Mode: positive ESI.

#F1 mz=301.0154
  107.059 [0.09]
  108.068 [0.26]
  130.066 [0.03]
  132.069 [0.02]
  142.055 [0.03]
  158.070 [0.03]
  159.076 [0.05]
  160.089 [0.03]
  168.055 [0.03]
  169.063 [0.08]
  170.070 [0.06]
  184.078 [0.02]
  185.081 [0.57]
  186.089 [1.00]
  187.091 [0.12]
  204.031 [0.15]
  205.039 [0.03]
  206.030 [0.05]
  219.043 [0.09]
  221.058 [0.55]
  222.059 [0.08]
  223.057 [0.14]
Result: Losses from the precursor: SO3 to 221.058. Tentative formulas, best first: C10H10ClN4O3S+ (score 0.11, explains 64%). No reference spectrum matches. Elutes at 45 s.

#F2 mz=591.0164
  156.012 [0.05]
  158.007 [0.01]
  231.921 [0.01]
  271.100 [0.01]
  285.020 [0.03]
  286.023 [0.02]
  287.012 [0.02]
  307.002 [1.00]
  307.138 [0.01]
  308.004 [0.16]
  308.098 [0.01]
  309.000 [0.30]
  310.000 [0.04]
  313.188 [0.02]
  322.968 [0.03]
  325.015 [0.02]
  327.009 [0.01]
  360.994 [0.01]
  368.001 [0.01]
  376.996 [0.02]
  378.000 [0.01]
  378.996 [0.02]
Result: Composition C20H18Cl2N8NaO4S2+; not identified further. Elutes at 215 s.

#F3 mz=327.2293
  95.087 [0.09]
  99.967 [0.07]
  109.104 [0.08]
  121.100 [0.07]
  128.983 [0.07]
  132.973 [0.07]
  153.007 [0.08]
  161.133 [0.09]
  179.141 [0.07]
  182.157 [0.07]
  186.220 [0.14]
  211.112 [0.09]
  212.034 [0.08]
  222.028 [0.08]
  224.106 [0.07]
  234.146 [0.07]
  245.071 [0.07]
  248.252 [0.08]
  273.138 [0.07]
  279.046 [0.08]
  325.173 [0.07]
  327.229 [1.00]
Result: Ion formula probably C20H32NaO2+. A better scan would help confirm this. Elutes at 626 s.

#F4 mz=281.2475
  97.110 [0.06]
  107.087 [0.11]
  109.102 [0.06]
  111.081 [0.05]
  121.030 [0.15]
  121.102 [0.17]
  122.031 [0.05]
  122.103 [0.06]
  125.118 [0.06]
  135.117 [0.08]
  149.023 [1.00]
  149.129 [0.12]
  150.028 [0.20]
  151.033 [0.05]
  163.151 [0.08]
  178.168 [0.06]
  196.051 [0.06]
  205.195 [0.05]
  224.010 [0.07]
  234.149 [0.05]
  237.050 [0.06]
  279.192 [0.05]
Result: Ion formula probably C18H33O2+. Some main peaks are unassigned, so the spectrum may be mixed. Elutes at 627 s.

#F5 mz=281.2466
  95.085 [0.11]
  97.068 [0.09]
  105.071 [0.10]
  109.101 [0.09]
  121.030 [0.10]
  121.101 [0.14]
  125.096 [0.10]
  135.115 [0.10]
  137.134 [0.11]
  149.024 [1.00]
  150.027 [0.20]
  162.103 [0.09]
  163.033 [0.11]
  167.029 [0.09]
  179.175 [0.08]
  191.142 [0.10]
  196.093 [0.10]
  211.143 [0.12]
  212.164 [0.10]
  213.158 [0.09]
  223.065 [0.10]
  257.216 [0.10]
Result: Ion formula probably C18H33O2+. A better scan would help confirm this. Some main peaks are unassigned, so the spectrum may be mixed. Elutes at 646 s.

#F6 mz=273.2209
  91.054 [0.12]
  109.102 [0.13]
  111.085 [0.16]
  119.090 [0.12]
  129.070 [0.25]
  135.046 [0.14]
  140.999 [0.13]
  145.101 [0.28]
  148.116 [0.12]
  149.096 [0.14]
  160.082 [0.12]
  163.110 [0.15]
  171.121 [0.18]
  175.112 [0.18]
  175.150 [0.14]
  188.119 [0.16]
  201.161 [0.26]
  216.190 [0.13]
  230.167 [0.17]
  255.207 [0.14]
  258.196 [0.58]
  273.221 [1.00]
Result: Composition C19H29O+; not identified further. Elutes at 693 s.

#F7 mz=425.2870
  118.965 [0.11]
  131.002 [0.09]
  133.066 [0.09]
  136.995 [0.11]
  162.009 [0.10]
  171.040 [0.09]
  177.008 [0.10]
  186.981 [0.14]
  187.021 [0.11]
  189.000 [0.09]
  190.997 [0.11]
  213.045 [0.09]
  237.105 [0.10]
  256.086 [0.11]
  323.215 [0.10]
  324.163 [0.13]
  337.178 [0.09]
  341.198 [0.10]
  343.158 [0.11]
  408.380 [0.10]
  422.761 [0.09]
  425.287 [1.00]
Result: Ion formula probably C22H42NaO6+. Another ion of the same compound would help confirm this. Elutes at 715 s.

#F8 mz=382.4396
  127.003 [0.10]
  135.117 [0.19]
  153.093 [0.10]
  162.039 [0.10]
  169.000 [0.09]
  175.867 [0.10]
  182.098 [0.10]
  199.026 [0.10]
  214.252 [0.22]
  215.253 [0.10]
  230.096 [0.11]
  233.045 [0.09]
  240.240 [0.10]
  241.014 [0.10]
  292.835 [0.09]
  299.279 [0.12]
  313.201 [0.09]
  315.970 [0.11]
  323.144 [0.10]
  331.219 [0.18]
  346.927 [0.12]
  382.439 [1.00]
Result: Ion formula probably C26H56N+. Elutes at 727 s.

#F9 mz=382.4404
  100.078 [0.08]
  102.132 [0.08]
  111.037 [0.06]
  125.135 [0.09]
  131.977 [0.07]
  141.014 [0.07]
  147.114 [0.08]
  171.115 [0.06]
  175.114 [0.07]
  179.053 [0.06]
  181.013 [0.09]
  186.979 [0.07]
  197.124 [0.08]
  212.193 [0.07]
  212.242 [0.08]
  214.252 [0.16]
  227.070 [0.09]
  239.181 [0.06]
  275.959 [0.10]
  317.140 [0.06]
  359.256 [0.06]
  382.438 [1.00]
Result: Ion formula probably C26H56N+. Elutes at 729 s.

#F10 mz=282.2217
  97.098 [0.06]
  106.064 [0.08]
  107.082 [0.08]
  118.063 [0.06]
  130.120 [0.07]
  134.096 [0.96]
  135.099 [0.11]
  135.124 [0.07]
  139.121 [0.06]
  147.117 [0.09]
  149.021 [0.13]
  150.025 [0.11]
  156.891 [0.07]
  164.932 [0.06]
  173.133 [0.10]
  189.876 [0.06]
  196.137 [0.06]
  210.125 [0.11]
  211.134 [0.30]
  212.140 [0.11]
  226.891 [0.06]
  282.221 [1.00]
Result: C20H28N+; most likely C20H27N as [M+H]+. No structure assigned. Elutes at 731 s.
Annotated peaks: 106.064 = C7H8N+ loss of C13H20; 134.096 = C9H12N+ loss of C11H16; 147.117 = C11H15+ loss of C9H13N; 173.133 = C13H17+ loss of C7H11N; 282.221 = precursor

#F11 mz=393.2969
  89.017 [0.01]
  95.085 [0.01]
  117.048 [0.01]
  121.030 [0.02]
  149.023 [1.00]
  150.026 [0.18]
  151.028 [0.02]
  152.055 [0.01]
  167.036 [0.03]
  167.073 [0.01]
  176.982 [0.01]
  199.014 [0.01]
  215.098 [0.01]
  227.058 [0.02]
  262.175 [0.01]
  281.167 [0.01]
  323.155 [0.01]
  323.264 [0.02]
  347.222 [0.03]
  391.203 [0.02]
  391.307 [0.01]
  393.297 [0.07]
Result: Ion formula probably C24H41O4+. A better scan would help confirm this. Elutes at 804 s.
Annotated peaks: 149.023 = C8H5O3+; 393.297 = precursor

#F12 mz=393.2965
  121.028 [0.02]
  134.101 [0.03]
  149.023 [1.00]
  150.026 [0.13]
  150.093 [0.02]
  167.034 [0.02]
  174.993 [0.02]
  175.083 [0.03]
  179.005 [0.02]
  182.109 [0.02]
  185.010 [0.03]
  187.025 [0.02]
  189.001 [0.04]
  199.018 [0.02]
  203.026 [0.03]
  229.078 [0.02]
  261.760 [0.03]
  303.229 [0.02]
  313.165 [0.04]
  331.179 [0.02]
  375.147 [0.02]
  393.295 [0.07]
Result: Ion formula probably C24H41O4+. A better scan would help confirm this. Elutes at 807 s.
Annotated peaks: 149.023 = C8H5O3+; 393.295 = precursor

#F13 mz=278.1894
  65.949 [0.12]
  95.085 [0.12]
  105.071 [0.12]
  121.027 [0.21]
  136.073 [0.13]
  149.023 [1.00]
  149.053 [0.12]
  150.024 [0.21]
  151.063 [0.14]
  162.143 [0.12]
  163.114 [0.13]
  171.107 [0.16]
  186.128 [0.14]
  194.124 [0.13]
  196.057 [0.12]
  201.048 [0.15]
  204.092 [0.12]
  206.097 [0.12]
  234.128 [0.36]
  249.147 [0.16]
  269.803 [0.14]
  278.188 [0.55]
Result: Ion formula probably C20H24N+. A better scan would help confirm this. Some main peaks are unassigned, so the spectrum may be mixed. Elutes at 812 s.

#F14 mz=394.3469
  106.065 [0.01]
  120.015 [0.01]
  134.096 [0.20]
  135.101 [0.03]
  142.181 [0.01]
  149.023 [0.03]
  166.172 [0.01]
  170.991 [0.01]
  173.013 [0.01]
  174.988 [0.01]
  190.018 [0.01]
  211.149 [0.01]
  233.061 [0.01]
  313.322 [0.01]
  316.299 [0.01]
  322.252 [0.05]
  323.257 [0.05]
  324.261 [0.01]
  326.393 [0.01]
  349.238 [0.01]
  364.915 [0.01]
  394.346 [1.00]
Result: [M+H]+ of C28H43N; best candidate, uncertain: DODPA, CC(C)(C)CC(C)(C)c1ccc(Nc2ccc(C(C)(C)CC(C)(C)C)cc2)cc1. A better scan would help confirm this. Elutes at 816 s.
Annotated peaks: 106.065 = C7H8N+; 134.096 = C9H12N+; 211.149 = C16H19+ loss of C12H25N; 316.299 = C22H38N+ loss of C6H6; 322.252 = C23H32N+ loss of C5H12; 394.346 = precursor
Possible structures for C28H43N [M+H]+ (probability): DODPA, CC(C)(C)CC(C)(C)c1ccc(Nc2ccc(C(C)(C)CC(C)(C)C)cc2)cc1: 0.56; CCC(C)CC(C)(C)c1ccc(Nc2ccc(C(C)(C)CC(C)(C)C)cc2)cc1: 0.05; none of these: 0.39

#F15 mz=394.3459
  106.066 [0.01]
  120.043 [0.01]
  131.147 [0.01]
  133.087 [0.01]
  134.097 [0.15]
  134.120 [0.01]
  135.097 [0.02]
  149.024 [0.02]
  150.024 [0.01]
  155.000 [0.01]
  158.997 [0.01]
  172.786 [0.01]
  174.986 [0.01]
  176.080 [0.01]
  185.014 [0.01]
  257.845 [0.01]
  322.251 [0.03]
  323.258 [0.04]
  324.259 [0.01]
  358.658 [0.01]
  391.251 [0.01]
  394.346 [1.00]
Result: [M+H]+ of C28H43N; best candidate, uncertain: DODPA, CC(C)(C)CC(C)(C)c1ccc(Nc2ccc(C(C)(C)CC(C)(C)C)cc2)cc1. Class: Benzene and substituted derivatives. Elutes at 818 s.
Annotated peaks: 106.066 = C7H8N+; 134.097 = C9H12N+; 322.251 = C23H32N+ loss of C5H12; 394.346 = precursor
Possible structures for C28H43N [M+H]+ (probability): DODPA, CC(C)(C)CC(C)(C)c1ccc(Nc2ccc(C(C)(C)CC(C)(C)C)cc2)cc1: 0.60; CCC(C)CC(C)(C)c1ccc(Nc2ccc(C(C)(C)CC(C)(C)C)cc2)cc1: 0.06; none of these: 0.34

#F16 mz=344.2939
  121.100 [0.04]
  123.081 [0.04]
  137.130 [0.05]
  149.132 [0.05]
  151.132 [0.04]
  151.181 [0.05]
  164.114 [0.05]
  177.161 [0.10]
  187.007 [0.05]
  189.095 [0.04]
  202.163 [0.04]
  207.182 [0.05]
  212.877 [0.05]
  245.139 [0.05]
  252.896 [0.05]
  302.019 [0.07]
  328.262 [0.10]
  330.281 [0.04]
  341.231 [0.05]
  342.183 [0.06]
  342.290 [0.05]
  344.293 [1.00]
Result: Ion formula probably C23H38NO+. A better scan would help confirm this. Elutes at 830 s.

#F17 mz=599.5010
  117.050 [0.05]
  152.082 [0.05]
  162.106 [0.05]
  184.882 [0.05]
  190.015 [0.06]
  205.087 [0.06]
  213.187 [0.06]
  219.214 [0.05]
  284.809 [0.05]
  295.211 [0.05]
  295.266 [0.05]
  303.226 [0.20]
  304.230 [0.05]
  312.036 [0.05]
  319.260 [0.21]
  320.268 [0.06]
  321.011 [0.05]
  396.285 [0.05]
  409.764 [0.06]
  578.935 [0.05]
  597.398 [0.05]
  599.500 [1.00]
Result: Composition C37H68NaO4+; not identified further. Another ion of the same compound would help confirm this. Elutes at 840 s.

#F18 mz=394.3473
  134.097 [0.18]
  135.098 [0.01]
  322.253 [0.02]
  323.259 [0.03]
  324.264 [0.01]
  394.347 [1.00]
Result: Likely DODPA, CC(C)(C)CC(C)(C)c1ccc(Nc2ccc(C(C)(C)CC(C)(C)C)cc2)cc1 (C28H43N, [M+H]+). Class: Benzene and substituted derivatives. Elutes at 847 s.
Annotated peaks: 134.097 = C9H12N+; 322.253 = C23H32N+ loss of C5H12; 394.347 = precursor
Possible structures for C28H43N [M+H]+ (probability): DODPA, CC(C)(C)CC(C)(C)c1ccc(Nc2ccc(C(C)(C)CC(C)(C)C)cc2)cc1: 0.71; CCCCCC(C)(C)c1ccc(Nc2ccc(C(C)(C)CCCCC)cc2)cc1: 0.12; CCC(C)(C)C(C)(C)c1ccc(Nc2ccc(C(C)(C)C(C)(C)CC)cc2)cc1: 0.04; none of these: 0.13

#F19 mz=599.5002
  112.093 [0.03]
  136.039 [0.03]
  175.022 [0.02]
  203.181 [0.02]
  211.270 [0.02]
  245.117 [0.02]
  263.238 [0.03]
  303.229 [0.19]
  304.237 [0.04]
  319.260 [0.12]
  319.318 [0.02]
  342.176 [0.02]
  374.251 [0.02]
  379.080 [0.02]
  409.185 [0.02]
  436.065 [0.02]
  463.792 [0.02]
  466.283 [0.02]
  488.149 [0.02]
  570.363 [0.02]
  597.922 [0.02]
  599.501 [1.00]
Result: Composition C37H68NaO4+; not identified further. Another ion of the same compound would help confirm this. Elutes at 847 s.

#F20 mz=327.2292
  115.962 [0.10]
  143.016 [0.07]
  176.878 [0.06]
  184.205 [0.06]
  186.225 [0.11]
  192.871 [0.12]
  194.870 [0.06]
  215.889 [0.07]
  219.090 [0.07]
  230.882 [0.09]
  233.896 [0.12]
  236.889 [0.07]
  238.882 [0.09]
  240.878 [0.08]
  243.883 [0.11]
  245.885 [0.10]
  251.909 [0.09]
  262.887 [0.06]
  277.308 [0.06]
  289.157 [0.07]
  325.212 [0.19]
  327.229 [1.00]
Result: Ion formula probably C22H31O2+. A better scan would help confirm this. Elutes at 848 s.

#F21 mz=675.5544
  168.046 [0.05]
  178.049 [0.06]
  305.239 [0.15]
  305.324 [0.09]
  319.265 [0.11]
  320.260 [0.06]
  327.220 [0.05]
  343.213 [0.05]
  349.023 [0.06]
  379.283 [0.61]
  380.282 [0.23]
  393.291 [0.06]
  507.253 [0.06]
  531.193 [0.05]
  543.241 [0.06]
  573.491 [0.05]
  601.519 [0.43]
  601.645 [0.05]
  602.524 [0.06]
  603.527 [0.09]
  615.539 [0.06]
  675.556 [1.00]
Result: C42H75O6+; most likely C42H74O6 as [M+H]+. No structure assigned. Elutes at 879 s.
Annotated peaks: 343.213 = C18H31O6+; 379.283 = C23H39O4+; 601.519 = C39H69O4+ loss of C3H6O2; 675.556 = precursor
Possible structures for C42H74O6 [M+H]+ (probability): CCCCCCCCC=CCCCCCCCC(=O)OC1COC2C(OC(=O)CCCCCCCC=CCCCCCCCC)COC12: 0.38; none of these: 0.62

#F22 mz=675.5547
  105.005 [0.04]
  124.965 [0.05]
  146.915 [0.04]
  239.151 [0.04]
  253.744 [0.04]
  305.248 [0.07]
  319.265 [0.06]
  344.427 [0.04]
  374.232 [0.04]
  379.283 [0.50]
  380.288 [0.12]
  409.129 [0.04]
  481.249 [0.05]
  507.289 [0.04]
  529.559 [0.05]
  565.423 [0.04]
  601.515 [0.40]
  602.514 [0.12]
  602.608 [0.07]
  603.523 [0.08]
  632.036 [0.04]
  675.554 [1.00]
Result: Ion formula probably C42H75O6+. Elutes at 881 s.
Annotated peaks: 305.248 = C20H33O2+; 379.283 = C23H39O4+; 601.515 = C39H69O4+ loss of C3H6O2; 675.554 = precursor

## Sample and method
MS platform: maXis
Sample metadata: a blank or control run
Material: stool
Method: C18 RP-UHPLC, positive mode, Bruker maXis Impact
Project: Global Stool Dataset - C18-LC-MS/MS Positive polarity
Tags: Stool
Accession: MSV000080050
